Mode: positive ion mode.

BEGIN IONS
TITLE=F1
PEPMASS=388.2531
87.0456 8
89.0599 100 C4H9O2+
107.0853 20 C8H11+
109.0650 11 C7H9O+
109.1019 9 C8H13+
123.0798 25 C8H11O+
133.0859 96 C6H13O3+
135.0796 11 C9H11O+
137.0953 70 C9H13O+
138.0993 8
147.1167 9 C11H15+
149.0947 8
149.1338 13
151.1113 11 C10H15O+
153.0923 8
161.1329 13 C12H17+
163.1497 10
169.1225 18 C10H17O2+
177.1108 19
189.1287 13
191.1461 10
371.2248 10
END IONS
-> [M+NH4]+ of C16H34O9, probably Octaethylene glycol, OCCOCCOCCOCCOCCOCCOCCOCCO. Estimated probability 0.81. tR 2.9 min.
Possible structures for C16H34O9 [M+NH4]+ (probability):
- Octaethylene glycol, OCCOCCOCCOCCOCCOCCOCCOCCO, p=0.81
- something else, p=0.19

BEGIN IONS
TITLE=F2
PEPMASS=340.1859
70.0667 12
84.0447 15 C4H6NO+
85.0303 5
86.0966 26 C5H12N+
105.0340 53 C7H5O+
116.0707 100 C5H10NO2+
117.0750 5
129.0660 27 C5H9N2O2+
135.0799 4 C9H11O+
163.0739 42 C8H9N3O+•
169.1343 7 C9H17N2O+
181.0496 13 C9H9O4+
193.1353 7
197.1285 53 C10H17N2O2+
198.1324 6
199.0623 5
217.0761 4
219.1055 8
235.0871 4
237.1576 5
323.1931 7
338.1067 11
END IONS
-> Likely formula C16H25N3O5 ([M+H]+, ion C16H26N3O5+). Estimated probability 0.75. tR 3.1 min.
Possible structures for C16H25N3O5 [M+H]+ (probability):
- CCC(C)C(NC(=O)C1CCC(=O)N1)C(=O)N1CCCC1C(=O)O, p=0.33
- CC(C)CC(NC(=O)C1CCC(=O)N1)C(=O)N1CCCC1C(=O)O, p=0.09
- something else, p=0.58

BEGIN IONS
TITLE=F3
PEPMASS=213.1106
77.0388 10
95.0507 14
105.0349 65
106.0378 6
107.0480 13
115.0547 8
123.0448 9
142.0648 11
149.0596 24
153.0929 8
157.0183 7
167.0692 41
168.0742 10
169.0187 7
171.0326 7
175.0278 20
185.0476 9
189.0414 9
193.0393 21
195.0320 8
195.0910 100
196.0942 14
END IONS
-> The ion is C11H17O4+. A better scan would help confirm this. tR 3.0 min.

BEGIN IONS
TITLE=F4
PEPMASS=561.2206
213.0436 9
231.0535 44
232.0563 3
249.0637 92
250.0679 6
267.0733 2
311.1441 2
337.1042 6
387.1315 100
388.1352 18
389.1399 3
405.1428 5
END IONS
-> Tentative formulas, best first: C29H34N2NaO8+ 0.15. tR 3.0 min.

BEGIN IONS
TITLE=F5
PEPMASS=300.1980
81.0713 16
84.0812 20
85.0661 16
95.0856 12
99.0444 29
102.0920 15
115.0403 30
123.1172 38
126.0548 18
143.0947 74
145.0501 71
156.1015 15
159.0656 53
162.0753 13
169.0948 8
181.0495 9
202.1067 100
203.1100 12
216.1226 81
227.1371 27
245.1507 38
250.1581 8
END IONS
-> Low-mass fragments fit 123.1172 C9H15+, 102.0920 C5H12NO+, 99.0444 C5H7O2+, 95.0856 C7H11+, 84.0812 C5H10N+. Possible markers: 84.0812 (lysine or pipecolate immonium). tR 2.9 min.

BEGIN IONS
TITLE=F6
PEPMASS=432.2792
87.0452 4
89.0604 100 C4H9O2+
90.0644 4
107.0723 3
133.0860 95 C6H13O3+
134.0891 7
177.1117 32 C8H17O4+
178.1159 4
221.1365 3
231.0537 4
249.0654 4
327.1984 2
371.2258 3
415.2527 12 C18H39O10+
416.2535 2
END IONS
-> [M+NH4]+ of C18H38O10, probably Nonaethylene glycol, OCCOCCOCCOCCOCCOCCOCCOCCOCCO. Estimated probability 0.87. tR 3.0 min.
Possible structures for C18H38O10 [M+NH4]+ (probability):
- Nonaethylene glycol, OCCOCCOCCOCCOCCOCCOCCOCCOCCO, p=0.87
- something else, p=0.13

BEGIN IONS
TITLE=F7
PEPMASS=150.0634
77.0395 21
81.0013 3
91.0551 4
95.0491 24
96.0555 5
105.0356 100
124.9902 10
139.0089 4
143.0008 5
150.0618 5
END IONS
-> Low-mass fragments fit 96.0555 C4H6N3+. tR 3.0 min.

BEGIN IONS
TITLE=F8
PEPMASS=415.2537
87.0434 4
89.0602 100 C4H9O2+
90.0639 4
123.1153 6
133.0864 100 C6H13O3+
134.0868 11
159.0651 4
177.1111 26
202.1049 10
207.1020 4 C12H15O3+
216.1221 11
221.1459 4
231.0521 6
233.0809 4
239.1245 6
240.1303 4
241.1075 4
249.0663 5
261.0993 4
283.1758 3
327.1951 4
413.2186 5
END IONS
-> [M+H]+ of C18H38O10, probably Nonaethylene glycol, OCCOCCOCCOCCOCCOCCOCCOCCOCCO. Estimated probability 0.81. tR 3.0 min.
Possible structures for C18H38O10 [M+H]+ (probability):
- Nonaethylene glycol, OCCOCCOCCOCCOCCOCCOCCOCCOCCO, p=0.81
- something else, p=0.19

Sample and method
Sample origin: Homo sapiens
Mass spectrometer: maXis
Preparation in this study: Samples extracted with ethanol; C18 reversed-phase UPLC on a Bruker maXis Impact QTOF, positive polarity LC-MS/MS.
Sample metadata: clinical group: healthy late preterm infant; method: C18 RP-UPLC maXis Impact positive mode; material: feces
Keywords: SEED, untargeted metabolomics, skin, fecal, oral
